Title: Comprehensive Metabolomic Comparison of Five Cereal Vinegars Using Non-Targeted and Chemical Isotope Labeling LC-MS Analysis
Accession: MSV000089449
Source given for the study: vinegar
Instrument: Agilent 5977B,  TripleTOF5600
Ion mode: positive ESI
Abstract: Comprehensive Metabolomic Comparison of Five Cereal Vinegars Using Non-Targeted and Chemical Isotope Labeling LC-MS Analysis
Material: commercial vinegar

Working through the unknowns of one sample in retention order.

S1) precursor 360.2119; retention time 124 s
55.0561|54,57.0575|23,69.0703|70 C5H9+,70.0673|24,72.0825|414,84.0449|24,86.0971|869 C5H12N+,102.0528|25,130.0446|30,130.0917|22,148.0600|162 C5H10NO4+,185.1639|999,203.0439|20,212.0902|21,213.1602|260 C11H21N2O2+,247.1289|34,261.1447|179 C11H21N2O5+ (loss of C5H9NO),360.2079|54
-> Likely formula C16H29N3O6 ([M+H]+, ion C16H30N3O6+). Confidence 0.97.
Ranked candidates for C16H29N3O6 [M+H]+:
  Ile-Val-Glu, CCC(C)C(N)C(=O)NC(C(=O)NC(CCC(=O)O)C(=O)O)C(C)C, p=48%
  Leu-Val-Glu, CC(C)CC(N)C(=O)NC(C(=O)NC(CCC(=O)O)C(=O)O)C(C)C, p=6%
  Val-Ile-Glu, CCC(C)C(NC(=O)C(N)C(C)C)C(=O)NC(CCC(=O)O)C(=O)O, p=4%
  none of these, p=42%

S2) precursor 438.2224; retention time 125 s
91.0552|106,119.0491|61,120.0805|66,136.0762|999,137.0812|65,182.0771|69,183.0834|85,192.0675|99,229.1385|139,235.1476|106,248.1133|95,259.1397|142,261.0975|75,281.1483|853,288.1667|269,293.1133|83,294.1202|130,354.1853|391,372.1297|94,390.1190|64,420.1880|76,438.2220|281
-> Small ions: 136.0762 C8H10NO+, 120.0805 C8H10N+, 91.0552 C7H7+. Formula: undetermined. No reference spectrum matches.

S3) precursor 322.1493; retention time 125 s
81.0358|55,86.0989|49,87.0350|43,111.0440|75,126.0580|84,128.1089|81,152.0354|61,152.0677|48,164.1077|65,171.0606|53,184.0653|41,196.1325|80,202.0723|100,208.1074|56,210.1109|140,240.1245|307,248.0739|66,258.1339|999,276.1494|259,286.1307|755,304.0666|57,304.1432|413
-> Losses from the precursor: CH2O2 + H2O to 258.1339. Small ions: 164.1077 C10H14NO+. Formula: undetermined. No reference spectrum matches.

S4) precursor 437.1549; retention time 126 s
70.0669|169,97.0291|183 C5H5O2+,123.0395|142 C2H7N2O4+,136.0768|696 C8H10NO+,147.0454|161,148.0765|323 C9H10NO+,164.0736|170,165.0574|240 C12H7N+•,182.0826|490,192.0659|693 C10H10NO3+,193.0916|244,194.0785|171,202.0801|126,217.1216|339 C14H17O2+,247.1077|662 C13H15N2O3+,260.0951|222 C17H12N2O+•,293.1153|999 C14H17N2O5+,371.1215|491 C16H21NO9+•,373.1505|143,401.1186|217,401.1430|227,419.2017|282
-> Best ion formula, uncertain: C20H25N2O9+. Confidence 0.50.

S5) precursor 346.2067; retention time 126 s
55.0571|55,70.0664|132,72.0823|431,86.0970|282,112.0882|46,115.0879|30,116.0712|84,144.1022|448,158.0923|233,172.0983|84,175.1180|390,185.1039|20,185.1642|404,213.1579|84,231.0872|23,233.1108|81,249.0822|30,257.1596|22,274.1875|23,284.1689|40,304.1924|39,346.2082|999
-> Small ions: 158.0923 C6H12N3O2+, 144.1022 C7H14NO2+, 116.0712 C5H10NO2+, 86.0970 C5H12N+. Formula: undetermined. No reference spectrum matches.

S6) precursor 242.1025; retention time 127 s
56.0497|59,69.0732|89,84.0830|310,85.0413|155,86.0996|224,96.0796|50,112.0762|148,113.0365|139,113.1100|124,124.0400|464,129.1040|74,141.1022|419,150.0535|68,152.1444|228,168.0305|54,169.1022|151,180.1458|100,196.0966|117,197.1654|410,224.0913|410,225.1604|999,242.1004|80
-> Best ion formula, uncertain: C11H16NO5+. Some main peaks are unassigned, so the spectrum may be mixed.

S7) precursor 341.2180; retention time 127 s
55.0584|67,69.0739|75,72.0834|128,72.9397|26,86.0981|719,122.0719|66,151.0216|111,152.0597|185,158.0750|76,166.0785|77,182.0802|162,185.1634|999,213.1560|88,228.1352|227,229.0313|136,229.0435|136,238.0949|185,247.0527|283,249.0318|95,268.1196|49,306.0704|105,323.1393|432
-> Best ion formula, uncertain: C16H29N4O4+. This scan alone may not settle the call.

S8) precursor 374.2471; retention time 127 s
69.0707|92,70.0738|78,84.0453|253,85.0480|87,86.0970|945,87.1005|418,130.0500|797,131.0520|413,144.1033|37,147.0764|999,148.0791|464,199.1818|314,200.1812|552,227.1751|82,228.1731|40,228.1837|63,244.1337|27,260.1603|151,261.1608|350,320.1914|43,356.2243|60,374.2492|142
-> Small ions: 147.0764 C5H11N2O3+, 130.0500 C5H8NO3+, 86.0970 C5H12N+, 84.0453 C4H6NO+, 69.0707 C5H9+. Tentative formulas, best first: C18H36N3O3S+ 0.25. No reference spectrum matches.

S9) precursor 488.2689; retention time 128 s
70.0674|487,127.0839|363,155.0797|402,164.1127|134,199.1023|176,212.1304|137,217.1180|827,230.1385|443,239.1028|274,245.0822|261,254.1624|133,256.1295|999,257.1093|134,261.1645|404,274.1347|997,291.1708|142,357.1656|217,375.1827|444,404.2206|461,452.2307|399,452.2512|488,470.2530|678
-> Formula: undetermined. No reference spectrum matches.

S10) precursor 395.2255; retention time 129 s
151.0479|90 C5H8N2NaO2+,152.0305|105,169.0594|127 C5H10N2NaO3+,187.0823|23 C6H11N4O3+,187.1460|15,215.1369|23 C8H20N2NaO3+,221.1606|48 C8H21N4O3+,233.1544|36 C15H21O2+,248.1412|17,248.1741|27 C12H23N3NaO+,267.1703|90 C14H23N2O3+,293.1121|28 C12H18N2NaO5+,311.1589|126 C13H24N2NaO5+ (loss of C4H8N2),333.2057|14,334.2008|20,341.1785|34 C13H26N4NaO5+ (loss of C4H6),349.2205|16 C16H30N4NaO3+ (loss of CH2O2),350.2054|207 C16H29N3NaO4+ (loss of CH3NO),359.1772|16,377.1873|21,378.2019|169 C17H29N3NaO5+ (loss of NH3),395.2257|999 C17H32N4NaO5+ precursor
-> Likely formula C17H32N4O5 ([M+Na]+, ion C17H32N4NaO5+). Confidence 0.89.

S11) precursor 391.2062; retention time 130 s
70.0680|51,84.0462|39,86.0969|46 C5H12N+,130.0512|149,147.0766|133 C5H11N2O3+,149.0232|340 C8H5O3+,154.0861|37,172.1153|128,196.0947|140,214.1068|160 C10H16NO4+,217.1375|128,229.1597|76 C16H21O+,230.1391|126 C11H20NO4+,241.1590|55,245.1189|45 C15H17O3+,258.1352|46 C12H20NO5+,307.1680|178,337.1571|47,337.1825|45,355.1861|999 C17H27N2O6+ (loss of 2 H2O),373.1952|163,391.2065|130 C17H31N2O8+ precursor
-> Likely formula C17H30N2O8 ([M+H]+, ion C17H31N2O8+). Likely class: Carboxylic acids and derivatives. This scan alone may not settle the call. Confidence 0.89.
Ranked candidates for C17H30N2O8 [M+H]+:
  CC(C)CC(NCC(=O)C(O)C(O)C(O)CO)C(=O)N1CCCC1C(=O)O (in silico), p=12%
  none of these, p=88%

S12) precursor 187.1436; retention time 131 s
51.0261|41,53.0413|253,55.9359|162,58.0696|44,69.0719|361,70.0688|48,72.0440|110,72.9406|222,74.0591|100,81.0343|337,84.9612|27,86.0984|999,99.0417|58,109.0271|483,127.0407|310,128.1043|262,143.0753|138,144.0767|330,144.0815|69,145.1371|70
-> Best ion formula, uncertain: C9H19N2O2+. Some main peaks are unassigned, so the spectrum may be mixed.

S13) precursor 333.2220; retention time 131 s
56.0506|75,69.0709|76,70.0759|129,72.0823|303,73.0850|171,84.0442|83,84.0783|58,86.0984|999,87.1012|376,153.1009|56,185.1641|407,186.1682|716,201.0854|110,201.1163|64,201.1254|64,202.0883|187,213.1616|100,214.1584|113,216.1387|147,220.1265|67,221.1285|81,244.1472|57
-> Small ions: 84.0442 C4H6NO+, 69.0709 C5H9+. Formula: undetermined. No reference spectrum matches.

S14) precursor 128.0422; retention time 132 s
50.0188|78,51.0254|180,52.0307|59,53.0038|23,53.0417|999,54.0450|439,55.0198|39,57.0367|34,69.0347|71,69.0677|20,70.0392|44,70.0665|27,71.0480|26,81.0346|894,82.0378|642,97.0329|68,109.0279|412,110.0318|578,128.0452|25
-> Composition C6H7O3+; not identified further. What was isolated is the M+1 isotope of that ion.

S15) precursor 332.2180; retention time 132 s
55.0587|47,69.0717|99,72.0831|329,84.0471|55,86.0976|999 C5H12N+,90.0520|29,102.0552|69 C4H8NO2+,120.0606|67,152.1122|30,183.0838|21,185.1660|662 C10H21N2O+,187.1103|32,201.0874|120 C8H13N2O4+,201.1234|77 C9H17N2O3+,207.0416|26,213.1581|204,215.1380|143,219.1348|118 C9H19N2O4+,243.1312|77,314.2075|29
-> Likely formula C15H29N3O5 ([M+H]+, ion C15H30N3O5+). This scan alone may not settle the call. Confidence 0.91.
Ranked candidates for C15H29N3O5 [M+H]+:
  Ile-Ile-Ser, CCC(C)C(N)C(=O)NC(C(=O)NC(CO)C(=O)O)C(C)CC, p=8%
  Ile-Leu-Ser, CCC(C)C(N)C(=O)NC(CC(C)C)C(=O)NC(CO)C(=O)O, p=7%
  Leu-Ile-Ser, CCC(C)C(NC(=O)C(N)CC(C)C)C(=O)NC(CO)C(=O)O, p=6%
  Leu-Leu-Ser, CC(C)CC(N)C(=O)NC(CC(C)C)C(=O)NC(CO)C(=O)O, p=5%
  none of these, p=74%
